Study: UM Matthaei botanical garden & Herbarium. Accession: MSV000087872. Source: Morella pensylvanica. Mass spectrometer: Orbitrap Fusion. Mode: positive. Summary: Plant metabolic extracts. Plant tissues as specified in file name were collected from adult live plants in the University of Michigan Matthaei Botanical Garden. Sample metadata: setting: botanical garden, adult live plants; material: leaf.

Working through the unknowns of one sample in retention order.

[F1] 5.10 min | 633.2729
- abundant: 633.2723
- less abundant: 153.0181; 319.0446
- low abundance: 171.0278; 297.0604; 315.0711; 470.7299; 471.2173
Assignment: Ion C27H46NaO15+, likely [M+Na]+ of C27H46O15; structure open. This ion alone may not settle the call. Confidence 0.86.
Annotated peaks: 153.0181: C7H5O4+; 315.0711: C13H15O9+; 319.0446: C15H11O8+; 633.2723: C27H46NaO15+ (precursor)

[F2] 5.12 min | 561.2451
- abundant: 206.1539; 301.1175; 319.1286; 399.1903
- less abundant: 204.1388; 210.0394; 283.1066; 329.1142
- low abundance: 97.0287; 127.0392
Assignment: Candidate ion formulas, none certain: C28H37N2O10+, score 0.12. Fragments with one fitting formula: 127.0392 C6H7O3+, 97.0287 C5H5O2+.

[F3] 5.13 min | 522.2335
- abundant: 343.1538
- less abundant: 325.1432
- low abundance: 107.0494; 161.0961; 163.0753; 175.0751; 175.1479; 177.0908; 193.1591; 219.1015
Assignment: Ion C26H36NO10+, likely [M+NH4]+ of C26H32O10; structure open. Confidence 0.88.
Annotated peaks: 107.0494: C7H7O+; 161.0961: C11H13O+; 163.0753: C10H11O2+; 175.0751: C11H11O2+; 175.1479: C13H19+; 177.0908: C11H13O2+; 193.1591: C13H21O+; 219.1015: C13H15O3+; 325.1432: C20H21O4+; 343.1538: C20H23O5+

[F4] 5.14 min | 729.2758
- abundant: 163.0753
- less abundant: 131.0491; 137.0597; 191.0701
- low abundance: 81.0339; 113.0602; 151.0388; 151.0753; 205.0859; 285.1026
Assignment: Tentative composition C37H45O15+. Confidence 0.65.
Annotated peaks: 81.0339: C5H5O+; 113.0602: C6H9O2+; 131.0491: C9H7O+; 137.0597: C8H9O2+; 151.0388: C8H7O3+; 151.0753: C9H11O2+; 163.0753: C10H11O2+; 191.0701: C11H11O3+; 205.0859: C12H13O3+

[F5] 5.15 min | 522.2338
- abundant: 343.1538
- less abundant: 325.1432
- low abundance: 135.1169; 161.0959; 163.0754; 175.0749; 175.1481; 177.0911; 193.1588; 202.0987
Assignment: Ion C26H36NO10+, likely [M+NH4]+ of C26H32O10; structure open. Confidence 0.88.
Annotated peaks: 135.1169: C10H15+; 161.0959: C11H13O+; 163.0754: C10H11O2+; 175.0749: C11H11O2+; 175.1481: C13H19+; 177.0911: C11H13O2+; 193.1588: C13H21O+; 325.1432: C20H21O4+; 343.1538: C20H23O5+

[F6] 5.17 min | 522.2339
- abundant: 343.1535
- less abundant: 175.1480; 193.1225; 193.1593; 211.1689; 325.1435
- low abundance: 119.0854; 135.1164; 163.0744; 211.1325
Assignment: Tentative composition C26H36NO10+. Confidence 0.73.
Candidates for C26H32O10 [M+NH4]+, with the chance of each: 0.12 COc1ccc(-c2cc3cc(CCCOC4OC(CO)C(O)C(O)C4O)cc(OC)c3o2)cc1OC; 0.88 other
Annotated peaks: 119.0854: C9H11+; 135.1164: C10H15+; 175.1480: C13H19+; 193.1225: C12H17O2+; 193.1593: C13H21O+; 211.1325: C12H19O3+; 211.1689: C13H23O2+; 325.1435: C20H21O4+; 343.1535: C20H23O5+

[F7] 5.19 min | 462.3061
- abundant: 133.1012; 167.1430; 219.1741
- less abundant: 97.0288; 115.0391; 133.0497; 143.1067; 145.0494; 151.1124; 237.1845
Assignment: Tentative composition C23H44NO8+. Confidence 0.51.
Annotated peaks: 97.0288: C5H5O2+; 115.0391: C5H7O3+; 133.0497: C5H9O4+; 133.1012: C10H13+; 143.1067: C8H15O2+; 145.0494: C6H9O4+; 151.1124: C10H15O+; 167.1430: C11H19O+; 219.1741: C15H23O+; 237.1845: C15H25O2+

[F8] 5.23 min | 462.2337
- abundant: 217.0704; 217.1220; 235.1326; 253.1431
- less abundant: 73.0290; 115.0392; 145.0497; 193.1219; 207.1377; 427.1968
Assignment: Ion C21H36NO10+, likely [M+NH4]+ of C21H32O10; structure open. Confidence 0.73.
Annotated peaks: 73.0290: C3H5O2+; 115.0392: C5H7O3+; 145.0497: C6H9O4+; 193.1219: C12H17O2+; 207.1377: C13H19O2+; 217.0704: C9H13O6+; 217.1220: C14H17O2+; 235.1326: C14H19O3+; 253.1431: C14H21O4+; 427.1968: C21H31O9+ (loss of H2O + NH3)

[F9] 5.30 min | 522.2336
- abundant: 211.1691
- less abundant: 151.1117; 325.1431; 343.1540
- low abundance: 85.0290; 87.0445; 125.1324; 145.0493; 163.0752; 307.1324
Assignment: Ion C26H36NO10+, likely [M+NH4]+ of C26H32O10; structure open. Confidence 0.90.
Annotated peaks: 85.0290: C4H5O2+; 87.0445: C4H7O2+; 125.1324: C9H17+; 145.0493: C6H9O4+; 151.1117: C10H15O+; 163.0752: C10H11O2+; 211.1691: C13H23O2+; 325.1431: C20H21O4+; 343.1540: C20H23O5+

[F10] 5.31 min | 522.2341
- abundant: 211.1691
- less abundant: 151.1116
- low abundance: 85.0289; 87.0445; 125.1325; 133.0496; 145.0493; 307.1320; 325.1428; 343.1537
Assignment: Ion C26H36NO10+, likely [M+NH4]+ of C26H32O10; structure open. Confidence 0.85.
Annotated peaks: 87.0445: C4H7O2+; 125.1325: C9H17+; 151.1116: C10H15O+; 211.1691: C13H23O2+; 325.1428: C20H21O4+; 343.1537: C20H23O5+

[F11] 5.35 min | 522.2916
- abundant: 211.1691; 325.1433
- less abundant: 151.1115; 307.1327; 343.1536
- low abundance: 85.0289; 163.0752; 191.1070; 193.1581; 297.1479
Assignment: Ion C24H44NO11+, likely [M+NH4]+ of C24H40O11; structure open. Some main peaks are unassigned, so the spectrum may be mixed.

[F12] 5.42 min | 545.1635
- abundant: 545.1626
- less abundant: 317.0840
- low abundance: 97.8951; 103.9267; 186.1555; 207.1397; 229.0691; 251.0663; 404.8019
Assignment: Ion C25H30NaO12+, likely [M+Na]+ of C25H30O12; structure open. A better scan would help confirm this. Confidence 0.91.
Annotated peaks: 229.0691: C8H14NaO6+; 317.0840: C11H18NaO9+; 545.1626: C25H30NaO12+ (precursor)

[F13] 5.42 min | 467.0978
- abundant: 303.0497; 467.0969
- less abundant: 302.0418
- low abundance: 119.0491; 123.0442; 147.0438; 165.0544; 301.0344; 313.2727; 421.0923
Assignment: Candidate ion formulas, none certain: C24H19O10+, score 0.76; C25H15N4O6+, score 0.14. Under C24H19O10+: main product ions: 303.0497 C15H11O7+, 301.0344 C15H9O7+, 165.0544 C9H9O3+, 147.0438 C9H7O2+, 123.0442 C7H7O2+, 119.0491 C8H7O+.

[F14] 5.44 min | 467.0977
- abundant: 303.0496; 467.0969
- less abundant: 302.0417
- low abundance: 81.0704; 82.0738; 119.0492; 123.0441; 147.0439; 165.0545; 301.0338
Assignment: Candidate ion formulas, none certain: C24H19O10+, score 0.82. Under C24H19O10+: main product ions: 303.0496 C15H11O7+, 301.0338 C15H9O7+, 165.0545 C9H9O3+, 147.0439 C9H7O2+, 123.0441 C7H7O2+, 119.0492 C8H7O+, 81.0704 C6H9+.

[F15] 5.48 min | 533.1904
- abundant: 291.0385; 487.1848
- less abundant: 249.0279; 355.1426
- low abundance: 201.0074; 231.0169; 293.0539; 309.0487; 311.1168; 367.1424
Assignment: Tentative composition C25H32NaO11+. What was isolated is the M+2 isotope of that ion.

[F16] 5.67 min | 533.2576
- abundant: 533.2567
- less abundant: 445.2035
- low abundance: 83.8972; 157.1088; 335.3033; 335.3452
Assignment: Tentative composition C25H41O12+. A better scan would help confirm this.

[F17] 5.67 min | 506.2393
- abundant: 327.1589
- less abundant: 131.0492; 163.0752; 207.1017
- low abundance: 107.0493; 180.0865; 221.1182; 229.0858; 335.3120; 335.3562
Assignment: Tentative composition C26H36NO9+. Confidence 0.81.
Annotated peaks: 107.0493: C7H7O+; 131.0492: C9H7O+; 163.0752: C10H11O2+; 180.0865: C6H14NO5+; 207.1017: C12H15O3+; 221.1182: C13H17O3+; 229.0858: C14H13O3+; 327.1589: C20H23O4+

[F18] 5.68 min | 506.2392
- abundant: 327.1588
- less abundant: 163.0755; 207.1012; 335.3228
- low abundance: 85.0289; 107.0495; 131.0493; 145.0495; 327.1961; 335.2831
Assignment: Tentative composition C26H36NO9+. Confidence 0.81.
Annotated peaks: 85.0289: C4H5O2+; 107.0495: C7H7O+; 131.0493: C9H7O+; 145.0495: C6H9O4+; 163.0755: C10H11O2+; 207.1012: C12H15O3+; 327.1588: C20H23O4+; 327.1961: C21H27O3+

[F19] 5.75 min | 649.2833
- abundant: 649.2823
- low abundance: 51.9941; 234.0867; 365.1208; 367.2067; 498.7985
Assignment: Ion C31H46NaO13+, likely [M+Na]+ of C31H46O13; structure open. A better scan would help confirm this. Confidence 0.78.
Annotated peaks: 51.9941: C3O+•; 234.0867: C11H15NaO4+•; 365.1208: C16H22NaO8+; 649.2823: C31H46NaO13+ (precursor)

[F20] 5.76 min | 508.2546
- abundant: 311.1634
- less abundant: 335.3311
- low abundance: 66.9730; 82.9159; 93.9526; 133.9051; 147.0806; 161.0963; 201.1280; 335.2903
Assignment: Tentative composition C26H38NO9+. Confidence 0.73.
Candidates for C26H34O9 [M+NH4]+, with the chance of each: 0.12 CCOC(=O)OC(=O)C1(OC(=O)OCC)CCC2C3CCC4=CC(=O)C=CC4(C)C3C(O)CC21C; 0.88 other
Annotated peaks: 147.0806: C10H11O+; 161.0963: C11H13O+; 201.1280: C14H17O+; 311.1634: C20H23O3+

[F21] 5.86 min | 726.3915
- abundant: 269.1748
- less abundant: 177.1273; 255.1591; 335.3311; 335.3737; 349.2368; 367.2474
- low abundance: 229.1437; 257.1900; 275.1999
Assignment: Candidate ion formulas, none certain: C33H60NO16+, score 0.45.

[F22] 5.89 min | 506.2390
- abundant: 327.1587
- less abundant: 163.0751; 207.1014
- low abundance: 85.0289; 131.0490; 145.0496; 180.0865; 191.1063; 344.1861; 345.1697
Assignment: Tentative composition C26H36NO9+. Confidence 0.81.
Annotated peaks: 163.0751: C10H11O2+; 191.1063: C12H15O2+; 207.1014: C12H15O3+; 327.1587: C20H23O4+

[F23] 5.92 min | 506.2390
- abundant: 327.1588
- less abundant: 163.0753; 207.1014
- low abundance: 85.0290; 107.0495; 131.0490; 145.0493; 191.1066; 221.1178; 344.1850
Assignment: Tentative composition C26H36NO9+. Confidence 0.81.
Annotated peaks: 85.0290: C4H5O2+; 131.0490: C9H7O+; 163.0753: C10H11O2+; 191.1066: C12H15O2+; 207.1014: C12H15O3+; 327.1588: C20H23O4+

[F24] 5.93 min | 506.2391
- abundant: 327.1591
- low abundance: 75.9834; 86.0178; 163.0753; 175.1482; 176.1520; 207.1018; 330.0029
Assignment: Tentative composition C26H36NO9+. Confidence 0.81.
Annotated peaks: 163.0753: C10H11O2+; 175.1482: C13H19+; 207.1018: C12H15O3+; 327.1591: C20H23O4+

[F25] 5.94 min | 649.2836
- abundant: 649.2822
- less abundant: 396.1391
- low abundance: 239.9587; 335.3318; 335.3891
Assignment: Tentative composition C31H46NaO13+. A better scan would help confirm this. Confidence 0.86.
Candidates for C31H46O13 [M+Na]+, with the chance of each: 0.34 CC1CCC2(C)C(C(=O)OC3OC(COC4OCC(O)(CO)C4O)C(O)C(O)C3O)=CCCC2C1(C)CCC1=CC(=O)OC1; 0.66 other
Annotated peaks: 335.3318: C23H43O+; 396.1391: C17H25NaO9+•; 649.2822: C31H46NaO13+ (precursor)

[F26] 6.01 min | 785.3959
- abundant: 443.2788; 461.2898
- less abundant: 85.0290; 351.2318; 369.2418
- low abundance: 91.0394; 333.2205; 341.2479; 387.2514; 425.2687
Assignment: Tentative composition C39H61O16+. Confidence 0.82.
Annotated peaks: 85.0290: C4H5O2+; 91.0394: C3H7O3+; 333.2205: C24H29O+; 341.2479: C23H33O2+; 351.2318: C24H31O2+; 369.2418: C24H33O3+; 387.2514: C24H35O4+; 425.2687: C27H37O4+; 443.2788: C27H39O5+; 461.2898: C27H41O6+

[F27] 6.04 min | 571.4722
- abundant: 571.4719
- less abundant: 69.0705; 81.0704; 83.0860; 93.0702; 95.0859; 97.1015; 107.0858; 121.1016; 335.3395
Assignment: Tentative composition C37H63O4+.
Annotated peaks: 69.0705: C5H9+; 81.0704: C6H9+; 83.0860: C6H11+; 93.0702: C7H9+; 95.0859: C7H11+; 97.1015: C7H13+; 107.0858: C8H11+; 121.1016: C9H13+; 571.4719: C37H63O4+ (precursor)

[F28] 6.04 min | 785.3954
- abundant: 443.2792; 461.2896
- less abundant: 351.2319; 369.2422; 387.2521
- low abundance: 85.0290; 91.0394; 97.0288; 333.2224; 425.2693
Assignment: Tentative composition C39H61O16+. Confidence 0.82.
Annotated peaks: 85.0290: C4H5O2+; 91.0394: C3H7O3+; 97.0288: C5H5O2+; 333.2224: C24H29O+; 351.2319: C24H31O2+; 369.2422: C24H33O3+; 387.2521: C24H35O4+; 425.2693: C27H37O4+; 443.2792: C27H39O5+; 461.2896: C27H41O6+

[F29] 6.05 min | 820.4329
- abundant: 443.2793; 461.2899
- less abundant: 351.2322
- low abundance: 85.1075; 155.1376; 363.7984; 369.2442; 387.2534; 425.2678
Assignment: Ion C39H66NO17+, likely [M+NH4]+ of C39H62O17; structure open. Class: Steroids and steroid derivatives. Confidence 0.80.
Annotated peaks: 351.2322: C24H31O2+; 369.2442: C24H33O3+; 387.2534: C24H35O4+; 425.2678: C27H37O4+; 443.2793: C27H39O5+; 461.2899: C27H41O6+

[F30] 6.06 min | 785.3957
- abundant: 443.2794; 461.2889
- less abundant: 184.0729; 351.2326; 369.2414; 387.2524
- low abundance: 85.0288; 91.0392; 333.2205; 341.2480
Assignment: Tentative composition C39H61O16+. Class: Steroids and steroid derivatives. Confidence 0.82.
Annotated peaks: 85.0288: C4H5O2+; 91.0392: C3H7O3+; 184.0729: C9H12O4+•; 333.2205: C24H29O+; 341.2480: C23H33O2+; 351.2326: C24H31O2+; 369.2414: C24H33O3+; 387.2524: C24H35O4+; 443.2794: C27H39O5+; 461.2889: C27H41O6+

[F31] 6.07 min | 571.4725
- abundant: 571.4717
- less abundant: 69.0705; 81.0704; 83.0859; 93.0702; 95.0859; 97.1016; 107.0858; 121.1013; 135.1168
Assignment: Tentative composition C37H63O4+.
Annotated peaks: 69.0705: C5H9+; 81.0704: C6H9+; 83.0859: C6H11+; 93.0702: C7H9+; 95.0859: C7H11+; 97.1016: C7H13+; 107.0858: C8H11+; 121.1013: C9H13+; 135.1168: C10H15+; 571.4717: C37H63O4+ (precursor)

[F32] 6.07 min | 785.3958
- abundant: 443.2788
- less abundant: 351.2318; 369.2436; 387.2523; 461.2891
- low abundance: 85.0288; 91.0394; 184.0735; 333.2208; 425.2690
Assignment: Tentative composition C39H61O16+. Confidence 0.82.
Annotated peaks: 85.0288: C4H5O2+; 91.0394: C3H7O3+; 333.2208: C24H29O+; 351.2318: C24H31O2+; 369.2436: C24H33O3+; 387.2523: C24H35O4+; 425.2690: C27H37O4+; 443.2788: C27H39O5+; 461.2891: C27H41O6+

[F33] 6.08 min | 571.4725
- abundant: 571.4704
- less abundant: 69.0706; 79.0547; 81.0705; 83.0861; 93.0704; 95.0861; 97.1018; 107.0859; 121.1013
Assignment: Tentative composition C37H63O4+.
Annotated peaks: 69.0706: C5H9+; 79.0547: C6H7+; 81.0705: C6H9+; 83.0861: C6H11+; 93.0704: C7H9+; 95.0861: C7H11+; 97.1018: C7H13+; 107.0859: C8H11+; 121.1013: C9H13+; 571.4704: C37H63O4+ (precursor)

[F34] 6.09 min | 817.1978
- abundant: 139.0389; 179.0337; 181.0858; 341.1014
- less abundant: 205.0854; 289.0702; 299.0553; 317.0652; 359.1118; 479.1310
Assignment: No confident match or formula.
